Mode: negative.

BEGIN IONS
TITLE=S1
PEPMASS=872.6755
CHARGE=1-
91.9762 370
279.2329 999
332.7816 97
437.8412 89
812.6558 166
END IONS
Likely the lipid PC O-40:2 (C48H94NO7P, [M+HCOO]-). tR 16.8 min. Collision energy 27.5.
Peaks:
279.2329 C18H31O2-
812.6558 C47H91NO7P- (C2H4O2 lost)

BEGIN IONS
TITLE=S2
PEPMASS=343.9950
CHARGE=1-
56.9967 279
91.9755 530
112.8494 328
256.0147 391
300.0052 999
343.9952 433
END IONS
Tentative composition C14H6ClF3NO4-. tR 16.9 min. Collision energy 27.5.
Peaks:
56.9967 F3-
256.0147 C12H6ClF3N- (C2O4 lost)
300.0052 C13H6ClF3NO2- (CO2 lost)
343.9952 precursor
Chance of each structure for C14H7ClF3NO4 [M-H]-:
C=C(C#CC1(C(F)(F)F)OC(=O)Nc2ccc(Cl)cc21)C(=O)O (in silico): 10%
something else: 90%

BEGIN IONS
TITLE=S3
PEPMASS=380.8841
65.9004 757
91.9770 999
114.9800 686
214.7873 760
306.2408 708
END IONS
Reads as inorganic or metal-containing ion. tR 37.7 min. Collision energy 27.5.

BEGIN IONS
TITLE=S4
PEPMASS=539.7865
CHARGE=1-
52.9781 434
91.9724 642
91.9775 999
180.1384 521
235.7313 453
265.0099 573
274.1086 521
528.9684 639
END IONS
Reads as inorganic or metal-containing ion. tR 37.7 min. Collision energy 27.5.

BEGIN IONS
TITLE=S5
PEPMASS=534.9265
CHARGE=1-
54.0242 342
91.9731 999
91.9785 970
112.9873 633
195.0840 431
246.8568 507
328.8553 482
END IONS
Reads as inorganic or metal-containing ion. tR 34.8 min. Collision energy 27.5.

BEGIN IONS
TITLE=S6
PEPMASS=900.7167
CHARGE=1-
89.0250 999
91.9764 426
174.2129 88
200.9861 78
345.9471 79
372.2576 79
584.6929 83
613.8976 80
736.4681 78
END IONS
Tentative composition C51H98NO11-. tR 16.9 min. Collision energy 27.5.
Peaks:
89.0250 C3H5O3-
372.2576 C23H34NO3-

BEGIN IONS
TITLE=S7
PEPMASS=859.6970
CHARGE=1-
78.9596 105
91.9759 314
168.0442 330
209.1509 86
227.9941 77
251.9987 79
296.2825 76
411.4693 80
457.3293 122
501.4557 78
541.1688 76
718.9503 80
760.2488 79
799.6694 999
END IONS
Likely the lipid SM 42:1;O2 (C47H95N2O6P, [M+HCOO]-). tR 16.4 min. Collision energy 27.5.
Peaks:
78.9596 O3P-
168.0442 C4H11NO4P-
209.1509 C8H21N2O4-
411.4693 C27H59N2-
799.6694 C46H92N2O6P- (C2H4O2 lost)

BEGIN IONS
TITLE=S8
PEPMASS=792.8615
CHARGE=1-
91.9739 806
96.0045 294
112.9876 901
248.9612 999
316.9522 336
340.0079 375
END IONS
Reads as salt cluster ion (C12H12O24Na11-). tR 34.7 min. Collision energy 27.5.

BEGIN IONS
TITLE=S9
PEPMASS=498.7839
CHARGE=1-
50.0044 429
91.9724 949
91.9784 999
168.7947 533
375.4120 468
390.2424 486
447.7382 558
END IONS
Reads as inorganic or metal-containing ion. tR 37.6 min. Collision energy 27.5.

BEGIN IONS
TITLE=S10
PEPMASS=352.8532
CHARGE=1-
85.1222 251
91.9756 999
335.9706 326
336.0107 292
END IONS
Reads as inorganic or metal-containing ion. tR 37.6 min. Collision energy 27.5.

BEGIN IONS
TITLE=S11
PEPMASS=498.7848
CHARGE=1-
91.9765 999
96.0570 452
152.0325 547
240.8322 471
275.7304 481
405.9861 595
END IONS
Reads as inorganic or metal-containing ion. tR 16.6 min. Collision energy 27.5.

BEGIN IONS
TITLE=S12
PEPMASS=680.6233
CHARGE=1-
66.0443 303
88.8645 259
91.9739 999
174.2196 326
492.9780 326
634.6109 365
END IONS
Reads as inorganic or metal-containing ion. tR 17.1 min. Collision energy 27.5.

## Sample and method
Organism or sample type: Mus musculus
MS platform: Thermo Q Exactive Orbitrap
Medium: control diet
Treatment: vehicle
Material: blood plasma
This injection: sample source: Plasma; diet: ctrl; chromatography: Reversed phase; Thermo Acclaim C30 (150 x 2.1mm,3um)
Data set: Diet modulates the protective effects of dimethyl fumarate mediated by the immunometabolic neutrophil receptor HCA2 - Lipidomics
